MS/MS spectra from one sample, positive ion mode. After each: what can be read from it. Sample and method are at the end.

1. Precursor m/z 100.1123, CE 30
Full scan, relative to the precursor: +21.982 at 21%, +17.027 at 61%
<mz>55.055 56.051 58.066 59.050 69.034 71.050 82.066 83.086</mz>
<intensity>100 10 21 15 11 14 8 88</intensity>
<annotation>"C4H7+ (C2H7N lost)" "C3H6N+ (C3H8 lost)" "C3H8N+ (C3H6 lost)" "" "" "" "" "C6H11+ (NH3 lost)"</annotation>
Assignment: C6H14N+; most likely C6H13N as [M+H]+. No structure assigned. Elutes at 1186 s.
Chance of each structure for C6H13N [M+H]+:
  Cyclohexylamine, NC1CCCCC1, p=35%
  other, p=65%

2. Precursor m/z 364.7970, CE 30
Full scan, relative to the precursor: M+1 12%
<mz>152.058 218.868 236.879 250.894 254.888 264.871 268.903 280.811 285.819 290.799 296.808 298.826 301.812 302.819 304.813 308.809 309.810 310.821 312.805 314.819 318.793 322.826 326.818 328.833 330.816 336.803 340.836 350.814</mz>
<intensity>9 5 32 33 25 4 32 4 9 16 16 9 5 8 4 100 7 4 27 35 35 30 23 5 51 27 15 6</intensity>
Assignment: Reads as inorganic or metal-containing ion. Elutes at 1153 s.

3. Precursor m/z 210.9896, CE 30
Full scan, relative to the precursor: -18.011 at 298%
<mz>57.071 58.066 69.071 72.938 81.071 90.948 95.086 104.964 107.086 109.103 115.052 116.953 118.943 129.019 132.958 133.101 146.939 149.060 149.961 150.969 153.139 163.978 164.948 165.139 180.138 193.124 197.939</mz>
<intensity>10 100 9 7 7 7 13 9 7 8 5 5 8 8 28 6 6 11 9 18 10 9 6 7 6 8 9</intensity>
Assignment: Losses from the precursor: C2H4O2 to 150.969. Fragments with one fitting formula: 129.019 C5H5O4+. Elutes at 1169 s.

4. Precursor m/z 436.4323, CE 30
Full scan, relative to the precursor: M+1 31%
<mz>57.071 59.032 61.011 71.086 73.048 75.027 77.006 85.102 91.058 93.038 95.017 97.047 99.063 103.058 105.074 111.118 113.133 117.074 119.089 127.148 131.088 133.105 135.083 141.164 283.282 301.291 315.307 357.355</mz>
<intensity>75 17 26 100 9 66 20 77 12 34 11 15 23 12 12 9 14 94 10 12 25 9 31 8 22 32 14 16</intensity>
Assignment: Fragments with one fitting formula: 141.164 C10H21+, 113.133 C8H17+, 111.118 C8H15+, 85.102 C6H13+. Elutes at 1164 s.

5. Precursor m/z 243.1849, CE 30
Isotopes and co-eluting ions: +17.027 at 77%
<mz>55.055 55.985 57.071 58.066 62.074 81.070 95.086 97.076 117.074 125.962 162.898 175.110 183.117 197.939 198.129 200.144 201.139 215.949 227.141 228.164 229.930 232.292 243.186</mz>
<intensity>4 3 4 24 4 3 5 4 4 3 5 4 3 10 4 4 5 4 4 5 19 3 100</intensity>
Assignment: Losses from the precursor: C3H6 to 201.139, C2H7N to 198.129. Fragments with one fitting formula: 97.076 C5H9N2+, 95.086 C7H11+, 81.070 C6H9+, 55.055 C4H7+. Elutes at 1155 s.

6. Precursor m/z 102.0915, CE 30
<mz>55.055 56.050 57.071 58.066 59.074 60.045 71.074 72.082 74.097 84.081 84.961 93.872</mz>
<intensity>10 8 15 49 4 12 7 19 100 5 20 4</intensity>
<annotation>"C4H7+ (CH5NO lost)" "C3H6N+ (C2H6O lost)" "C4H9+ (CH3NO lost)" "C3H8N+ (C2H4O lost)" "" "C2H6NO+ (C3H6 lost)" "" "C4H10N+ (CH2O lost)" "C4H12N+ (CO lost)" "C5H10N+ (H2O lost)" "" ""</annotation>
Assignment: Best ion formula, uncertain: C5H12NO+. Elutes at 1182 s.

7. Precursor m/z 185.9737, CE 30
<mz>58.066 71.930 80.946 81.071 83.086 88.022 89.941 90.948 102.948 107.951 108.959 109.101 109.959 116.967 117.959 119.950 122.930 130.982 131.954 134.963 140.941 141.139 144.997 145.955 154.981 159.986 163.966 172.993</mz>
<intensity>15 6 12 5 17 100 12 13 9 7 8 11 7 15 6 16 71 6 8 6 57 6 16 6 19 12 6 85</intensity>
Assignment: Reads as inorganic or metal-containing ion. Elutes at 1164 s.

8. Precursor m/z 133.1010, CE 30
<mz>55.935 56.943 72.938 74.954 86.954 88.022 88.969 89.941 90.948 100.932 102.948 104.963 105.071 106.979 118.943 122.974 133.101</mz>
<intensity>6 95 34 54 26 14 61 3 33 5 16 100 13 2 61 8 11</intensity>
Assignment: Reads as inorganic or metal-containing ion. Elutes at 1182 s.

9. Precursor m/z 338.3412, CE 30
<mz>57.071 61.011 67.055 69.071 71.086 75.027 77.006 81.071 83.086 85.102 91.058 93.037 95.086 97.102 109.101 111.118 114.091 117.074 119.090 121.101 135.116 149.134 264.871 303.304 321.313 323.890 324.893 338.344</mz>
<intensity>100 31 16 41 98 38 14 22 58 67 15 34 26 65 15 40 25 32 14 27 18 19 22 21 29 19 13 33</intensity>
<annotation>"C4H9+" "" "C5H7+" "C5H9+" "C5H11+" "" "" "C6H9+" "C6H11+" "C6H13+" "" "" "C7H11+" "C7H13+" "C8H13+" "C8H15+" "C6H12NO+" "" "" "C9H13+" "" "C11H17+ (C11H27NO lost)" "" "" "" "" "" "C22H44NO+ (precursor)"</annotation>
Assignment: A weak lead: FA 22:1 amide, C22H43NO, [M+H]+. Elutes at 1183 s.

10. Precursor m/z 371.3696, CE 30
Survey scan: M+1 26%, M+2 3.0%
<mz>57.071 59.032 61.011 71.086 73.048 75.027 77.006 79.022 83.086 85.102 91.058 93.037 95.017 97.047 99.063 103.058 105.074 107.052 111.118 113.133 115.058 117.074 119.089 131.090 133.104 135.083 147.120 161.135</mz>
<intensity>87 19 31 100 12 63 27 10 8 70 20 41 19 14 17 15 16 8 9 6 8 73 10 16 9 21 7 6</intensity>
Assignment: Fragments with one fitting formula: 113.133 C8H17+, 111.118 C8H15+, 85.102 C6H13+, 83.086 C6H11+, 71.086 C5H11+. Elutes at 1162 s.

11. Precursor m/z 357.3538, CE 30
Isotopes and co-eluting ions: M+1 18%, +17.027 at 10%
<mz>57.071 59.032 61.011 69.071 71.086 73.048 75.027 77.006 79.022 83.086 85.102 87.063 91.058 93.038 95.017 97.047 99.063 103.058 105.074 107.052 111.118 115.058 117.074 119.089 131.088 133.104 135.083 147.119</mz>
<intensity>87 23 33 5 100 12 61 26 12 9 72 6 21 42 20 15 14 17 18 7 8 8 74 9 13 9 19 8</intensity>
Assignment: Fragments with one fitting formula: 111.118 C8H15+, 85.102 C6H13+, 83.086 C6H11+, 71.086 C5H11+, 69.071 C5H9+. Elutes at 1194 s.

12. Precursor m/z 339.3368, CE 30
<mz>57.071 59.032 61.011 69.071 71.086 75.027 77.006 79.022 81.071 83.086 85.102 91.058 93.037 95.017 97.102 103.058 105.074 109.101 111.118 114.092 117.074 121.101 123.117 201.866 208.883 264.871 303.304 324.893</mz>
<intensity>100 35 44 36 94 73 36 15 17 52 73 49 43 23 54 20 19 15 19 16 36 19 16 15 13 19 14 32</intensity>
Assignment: Fragments with one fitting formula: 121.101 C9H13+, 111.118 C8H15+, 109.101 C8H13+, 97.102 C7H13+, 85.102 C6H13+, 83.086 C6H11+. Elutes at 1174 s.

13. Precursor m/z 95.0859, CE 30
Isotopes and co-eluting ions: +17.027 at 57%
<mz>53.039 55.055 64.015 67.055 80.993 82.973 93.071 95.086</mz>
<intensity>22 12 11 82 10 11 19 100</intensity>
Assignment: Losses from the precursor: C2H4 to 67.055, C3H6 to 53.039. Elutes at 1188 s.

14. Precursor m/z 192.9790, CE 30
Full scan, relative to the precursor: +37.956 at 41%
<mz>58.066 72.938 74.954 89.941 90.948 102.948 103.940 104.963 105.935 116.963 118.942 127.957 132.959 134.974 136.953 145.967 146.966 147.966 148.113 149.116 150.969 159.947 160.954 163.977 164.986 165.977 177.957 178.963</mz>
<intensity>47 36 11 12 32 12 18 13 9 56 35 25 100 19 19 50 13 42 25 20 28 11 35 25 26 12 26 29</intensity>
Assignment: Reads as inorganic or metal-containing ion. Elutes at 1184 s.

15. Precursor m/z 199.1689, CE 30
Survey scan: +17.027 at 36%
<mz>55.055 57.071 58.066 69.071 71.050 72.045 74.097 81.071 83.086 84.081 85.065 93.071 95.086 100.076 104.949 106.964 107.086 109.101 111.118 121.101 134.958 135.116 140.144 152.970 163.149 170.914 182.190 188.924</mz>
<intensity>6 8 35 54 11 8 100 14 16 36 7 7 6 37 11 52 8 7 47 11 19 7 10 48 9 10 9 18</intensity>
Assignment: Fragments with one fitting formula: 140.144 C9H18N+, 111.118 C8H15+, 109.101 C8H13+, 95.086 C7H11+, 85.065 C5H9O+, 83.086 C6H11+, 71.050 C4H7O+. Elutes at 1169 s.

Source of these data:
Organism: Homo sapiens
Acquired on: Agilent 6545 QTOF
Preparation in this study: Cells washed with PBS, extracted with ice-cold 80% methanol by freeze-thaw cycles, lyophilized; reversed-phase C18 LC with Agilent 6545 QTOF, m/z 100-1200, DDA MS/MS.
Extract: 80% methanol
Material: breast cancer cells
Strain: MDA-MB-231
Genotype: control (empty vector)
This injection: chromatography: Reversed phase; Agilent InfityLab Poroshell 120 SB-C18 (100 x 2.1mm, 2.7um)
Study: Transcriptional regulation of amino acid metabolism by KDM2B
